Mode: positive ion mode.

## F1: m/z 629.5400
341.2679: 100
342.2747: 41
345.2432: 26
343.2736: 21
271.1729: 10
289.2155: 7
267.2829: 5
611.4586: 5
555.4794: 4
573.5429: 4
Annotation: Ranked ion formulas (unconfirmed): C36H73N2O6+ 0.13. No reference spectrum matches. tR 1957 s.

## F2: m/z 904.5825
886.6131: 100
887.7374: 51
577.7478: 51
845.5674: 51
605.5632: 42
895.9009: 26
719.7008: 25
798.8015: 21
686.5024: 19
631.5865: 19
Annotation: Best ion formula, uncertain: C47H87NO13P+. This scan alone may not settle the call. Some main peaks are unassigned, so the spectrum may be mixed. tR 2043 s.

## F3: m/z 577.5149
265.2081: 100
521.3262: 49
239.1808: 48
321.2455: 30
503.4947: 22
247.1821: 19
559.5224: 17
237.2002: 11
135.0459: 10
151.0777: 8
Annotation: Best ion formula, uncertain: C37H69O4+. This scan alone may not settle the call. tR 2194 s.

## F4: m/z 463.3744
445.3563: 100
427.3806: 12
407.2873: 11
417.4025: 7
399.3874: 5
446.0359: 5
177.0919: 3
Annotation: Ion formula C29H51O4+; adduct and structure open. This scan alone may not settle the call. Some main peaks are unassigned, so the spectrum may be mixed. tR 1880 s.

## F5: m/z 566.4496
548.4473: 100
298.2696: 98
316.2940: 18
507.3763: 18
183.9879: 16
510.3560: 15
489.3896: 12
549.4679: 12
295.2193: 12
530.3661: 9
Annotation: Best ion formula, uncertain: C30H65NO6P+. This scan alone may not settle the call. tR 1878 s.

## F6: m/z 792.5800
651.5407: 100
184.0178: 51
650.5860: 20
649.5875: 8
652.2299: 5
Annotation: Best ion formula, uncertain: C46H83NO7P+. This scan alone may not settle the call. tR 2339 s.
Peak assignments: 649.5875 C45H77O2+ | 651.5407 C40H76O4P+

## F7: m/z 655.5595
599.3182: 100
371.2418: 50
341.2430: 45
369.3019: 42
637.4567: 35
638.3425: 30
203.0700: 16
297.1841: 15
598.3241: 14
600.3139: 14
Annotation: Best ion formula, uncertain: C43H75O4+. This scan alone may not settle the call. Some main peaks are unassigned, so the spectrum may be mixed. tR 1820 s.

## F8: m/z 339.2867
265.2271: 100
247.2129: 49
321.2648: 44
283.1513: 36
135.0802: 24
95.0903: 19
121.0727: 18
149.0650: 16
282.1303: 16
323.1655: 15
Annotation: Ion formula C21H39O3+; adduct and structure open. This scan alone may not settle the call. Some main peaks are unassigned, so the spectrum may be mixed. tR 1645 s.

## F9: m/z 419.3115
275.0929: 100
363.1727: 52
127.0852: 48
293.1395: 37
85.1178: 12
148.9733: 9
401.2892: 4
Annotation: Ion formula C26H43O4+; adduct and structure open. This scan alone may not settle the call. Some main peaks are unassigned, so the spectrum may be mixed. tR 1755 s.

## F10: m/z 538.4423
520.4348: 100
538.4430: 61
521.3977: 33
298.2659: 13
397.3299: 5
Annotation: Best ion formula, uncertain: C32H60NO5+. This scan alone may not settle the call. tR 1794 s.

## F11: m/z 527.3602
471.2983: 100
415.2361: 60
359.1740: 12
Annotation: Likely formula C33H51O3P ([M+H]+, ion C33H52O3P+). Class: Benzene and substituted derivatives. tR 1858 s.
Peak assignments: 359.1740 C21H28O3P+ | 415.2361 C25H36O3P+ | 471.2983 C29H44O3P+ (loss of C4H8)
Ranked candidates for C33H51O3P [M+H]+: CC(C)(C)OP1Oc2c(cc(C(C)(C)C)cc2C(C)(C)C)Cc2cc(C(C)(C)C)cc(C(C)(C)C)c2O1 (0.12) | CCCCOP1Oc2c(cc(C(C)(C)C)cc2C(C)(C)C)Cc2cc(C(C)(C)C)cc(C(C)(C)C)c2O1 (in silico) (0.10) | CC(C)COP1Oc2c(cc(C(C)(C)C)cc2C(C)(C)C)Cc2cc(C(C)(C)C)cc(C(C)(C)C)c2O1 (0.07) | CCC(C)OP1Oc2c(cc(C(C)(C)C)cc2C(C)(C)C)Cc2cc(C(C)(C)C)cc(C(C)(C)C)c2O1 (0.04) | something else (0.67)

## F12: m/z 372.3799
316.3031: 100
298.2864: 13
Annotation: Best ion formula, uncertain: C23H50NO2+. This scan alone may not settle the call. Some main peaks are unassigned, so the spectrum may be mixed. tR 1709 s.

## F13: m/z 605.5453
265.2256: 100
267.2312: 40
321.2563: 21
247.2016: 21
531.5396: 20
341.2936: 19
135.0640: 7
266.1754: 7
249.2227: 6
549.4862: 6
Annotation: Best ion formula, uncertain: C39H73O4+. tR 1785 s.

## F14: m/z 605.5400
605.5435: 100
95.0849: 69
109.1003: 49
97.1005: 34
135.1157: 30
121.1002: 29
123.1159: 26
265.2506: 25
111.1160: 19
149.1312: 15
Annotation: Low-mass fragments fit 149.1312 C11H17+, 135.1157 C10H15+, 123.1159 C9H15+, 121.1002 C9H13+, 111.1160 C8H15+, 109.1003 C8H13+, 97.1005 C7H13+, 95.0849 C7H11+. Ranked ion formulas (unconfirmed): C34H73N2O6+ 0.17. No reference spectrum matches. tR 1662 s.

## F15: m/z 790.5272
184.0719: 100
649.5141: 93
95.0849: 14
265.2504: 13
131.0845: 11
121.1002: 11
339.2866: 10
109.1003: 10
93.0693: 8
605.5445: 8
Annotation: Low-mass fragments fit 131.0845 C10H11+, 121.1002 C9H13+, 109.1003 C8H13+, 95.0849 C7H11+, 93.0693 C7H9+. No confident formula. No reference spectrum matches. tR 2318 s.

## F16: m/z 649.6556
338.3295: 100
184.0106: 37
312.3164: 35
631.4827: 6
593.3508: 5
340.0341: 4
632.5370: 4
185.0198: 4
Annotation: Best ion formula, uncertain: C42H85N2O2+. This scan alone may not settle the call. tR 1776 s.

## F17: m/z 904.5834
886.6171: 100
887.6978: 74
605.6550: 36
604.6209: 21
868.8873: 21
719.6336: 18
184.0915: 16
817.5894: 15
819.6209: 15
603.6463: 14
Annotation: Best ion formula, uncertain: C47H87NO13P+. Some main peaks are unassigned, so the spectrum may be mixed. tR 1981 s.

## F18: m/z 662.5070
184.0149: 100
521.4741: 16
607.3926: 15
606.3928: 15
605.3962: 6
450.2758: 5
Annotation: Best ion formula, uncertain: C36H73NO7P+. This scan alone may not settle the call. tR 2095 s.
Peak assignments: 184.0149 C7H7NO3P+

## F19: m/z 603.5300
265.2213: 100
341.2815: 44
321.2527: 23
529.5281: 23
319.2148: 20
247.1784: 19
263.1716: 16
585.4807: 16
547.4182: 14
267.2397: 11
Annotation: Best ion formula, uncertain: C39H71O4+. tR 2029 s.

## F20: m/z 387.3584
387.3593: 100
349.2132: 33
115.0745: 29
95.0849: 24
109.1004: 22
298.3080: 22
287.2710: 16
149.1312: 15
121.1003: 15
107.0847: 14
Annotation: Likely formula C27H46O ([M+H]+, ion C27H47O+). Class: Steroids and steroid derivatives. tR 1695 s.
Peak assignments: 95.0849 C7H11+ | 107.0847 C8H11+ | 109.1004 C8H13+ | 121.1003 C9H13+ | 149.1312 C11H17+ | 287.2710 C21H35+ | 387.3593 precursor
Ranked candidates for C27H46O [M+H]+: Cholesterol, CC(C)CCCC(C)C1CCC2C3CC=C4CC(O)CCC4(C)C3CCC12C (0.08) | CC(C)CCCC(C)C1CCC2(C)C3=CCC4CC(O)CCC4(C)C3CCC12 (0.04) | something else (0.88)

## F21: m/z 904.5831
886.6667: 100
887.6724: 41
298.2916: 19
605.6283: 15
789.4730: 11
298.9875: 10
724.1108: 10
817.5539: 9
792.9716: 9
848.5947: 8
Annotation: Best ion formula, uncertain: C47H87NO13P+. Some main peaks are unassigned, so the spectrum may be mixed. tR 1852 s.

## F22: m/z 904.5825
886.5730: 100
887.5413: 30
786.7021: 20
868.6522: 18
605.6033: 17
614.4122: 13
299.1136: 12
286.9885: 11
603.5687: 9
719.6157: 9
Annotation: Best ion formula, uncertain: C47H87NO13P+. This scan alone may not settle the call. tR 1916 s.
Peak assignments: 286.9885 C9H5NO10+• | 299.1136 C17H17NO4+• | 614.4122 C33H61NO7P+ | 719.6157 C45H83O6+ | 886.5730 C47H85NO12P+ (loss of H2O)

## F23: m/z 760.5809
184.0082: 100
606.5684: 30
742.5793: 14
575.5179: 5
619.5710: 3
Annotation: Best ion formula, uncertain: C42H83NO8P+. This scan alone may not settle the call. tR 1805 s.

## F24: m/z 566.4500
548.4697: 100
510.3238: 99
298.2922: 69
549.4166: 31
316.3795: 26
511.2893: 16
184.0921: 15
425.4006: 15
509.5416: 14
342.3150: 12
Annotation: Ion formula C30H65NO6P+; adduct and structure open. This scan alone may not settle the call. tR 1943 s.

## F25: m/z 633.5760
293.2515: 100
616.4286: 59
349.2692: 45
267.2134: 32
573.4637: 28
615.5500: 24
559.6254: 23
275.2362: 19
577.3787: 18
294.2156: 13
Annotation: Best ion formula, uncertain: C41H77O4+. This scan alone may not settle the call. tR 1907 s.

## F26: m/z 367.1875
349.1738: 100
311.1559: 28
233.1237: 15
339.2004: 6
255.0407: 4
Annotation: Ion formula C23H27O4+; adduct and structure open. This scan alone may not settle the call. tR 1879 s.

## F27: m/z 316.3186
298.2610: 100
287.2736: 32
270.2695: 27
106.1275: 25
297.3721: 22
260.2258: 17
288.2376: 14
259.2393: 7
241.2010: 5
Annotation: Best ion formula, uncertain: C19H42NO2+. tR 1704 s.

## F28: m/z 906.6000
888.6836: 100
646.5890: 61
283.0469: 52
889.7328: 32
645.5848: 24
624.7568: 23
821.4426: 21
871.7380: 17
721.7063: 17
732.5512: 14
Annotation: Best ion formula, uncertain: C47H89NO13P+. tR 1904 s.

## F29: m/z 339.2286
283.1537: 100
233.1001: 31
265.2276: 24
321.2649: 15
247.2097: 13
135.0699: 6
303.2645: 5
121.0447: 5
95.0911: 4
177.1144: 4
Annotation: Ion formula C23H31O2+; adduct and structure open. This scan alone may not settle the call. Some main peaks are unassigned, so the spectrum may be mixed. tR 1708 s.

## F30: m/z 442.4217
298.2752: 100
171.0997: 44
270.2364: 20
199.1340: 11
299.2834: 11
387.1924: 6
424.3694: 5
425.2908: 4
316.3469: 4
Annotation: Best ion formula, uncertain: C27H56NO3+. tR 2096 s.

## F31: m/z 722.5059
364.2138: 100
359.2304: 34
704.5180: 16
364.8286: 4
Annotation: Best ion formula, uncertain: C41H73NO7P+. This scan alone may not settle the call. tR 2382 s.
Peak assignments: 364.2138 C21H33O3P+•

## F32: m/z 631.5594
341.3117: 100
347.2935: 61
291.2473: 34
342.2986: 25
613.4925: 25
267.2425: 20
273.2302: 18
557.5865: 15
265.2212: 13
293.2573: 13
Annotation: Ion formula C41H75O4+; adduct and structure open. This scan alone may not settle the call. tR 1762 s.

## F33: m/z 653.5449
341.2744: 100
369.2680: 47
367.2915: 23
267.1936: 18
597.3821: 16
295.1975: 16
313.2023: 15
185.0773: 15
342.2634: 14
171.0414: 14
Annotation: Ion formula C43H73O4+; adduct and structure open. This scan alone may not settle the call. Some main peaks are unassigned, so the spectrum may be mixed. tR 1642 s.

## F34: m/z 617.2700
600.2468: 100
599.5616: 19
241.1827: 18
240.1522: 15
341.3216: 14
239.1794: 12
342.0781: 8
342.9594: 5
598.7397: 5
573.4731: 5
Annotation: Ranked ion formulas (unconfirmed): C32H40F3N4O3S+ 0.17. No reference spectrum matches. tR 1972 s.

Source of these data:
Species: Homo sapiens
Mass spectrometer: LTQ Orbitrap Velos
Preparation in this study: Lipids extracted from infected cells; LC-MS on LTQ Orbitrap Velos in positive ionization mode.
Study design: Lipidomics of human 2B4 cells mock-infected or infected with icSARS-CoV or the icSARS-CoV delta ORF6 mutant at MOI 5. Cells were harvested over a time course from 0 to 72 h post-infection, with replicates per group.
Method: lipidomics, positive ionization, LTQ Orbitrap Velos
Dose: MOI 5
Treatment: mock infection
Strain: 2B4
Material: cells
Time: 60 h post-infection
Dataset: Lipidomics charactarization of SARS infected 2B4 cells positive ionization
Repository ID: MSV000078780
